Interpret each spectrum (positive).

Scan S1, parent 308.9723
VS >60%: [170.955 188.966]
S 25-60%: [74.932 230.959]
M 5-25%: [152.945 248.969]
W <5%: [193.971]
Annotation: Likely inorganic or metal-containing ion. Retention 84 s.

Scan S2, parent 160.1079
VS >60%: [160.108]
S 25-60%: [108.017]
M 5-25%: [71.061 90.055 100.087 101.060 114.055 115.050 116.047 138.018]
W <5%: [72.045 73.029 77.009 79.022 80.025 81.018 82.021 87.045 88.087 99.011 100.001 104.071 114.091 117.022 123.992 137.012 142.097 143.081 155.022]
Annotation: C6H14N3O2+; most likely C6H13N3O2 as [M+H]+. No structure assigned. Retention 85 s.
Annotated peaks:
71.061 = C3H7N2+
72.045 = C3H6NO+
73.029 = C3H5O2+
80.025 = C3H2N3+
88.087 = C3H10N3+
90.055 = C3H8NO2+
100.087 = C4H10N3+
101.060 = C5H9O2+
114.055 = C5H8NO2+
115.050 = C4H7N2O2+
142.097 = C6H12N3O+
143.081 = C6H11N2O2+
160.108 = C6H14N3O2+ (precursor)

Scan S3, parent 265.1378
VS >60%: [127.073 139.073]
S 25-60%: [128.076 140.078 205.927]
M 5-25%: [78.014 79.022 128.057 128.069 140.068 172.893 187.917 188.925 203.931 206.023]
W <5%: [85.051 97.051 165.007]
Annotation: Tentatively Nc1nc(N)nc(NCNc2nc(N)nc(N)n2)n1 (C7H12N12, [M+H]+). Retention 85 s.

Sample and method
Organisms in the study include: Fungi, Bacteria, Eukaryota
Preparation in this study: Sediment extracts analysed by UHPLC coupled to Q Exactive Orbitrap mass spectrometer.
Method: UHPLC Q Exactive Orbitrap
Material: ocean sediment
Title: Ocean Sediments
MassIVE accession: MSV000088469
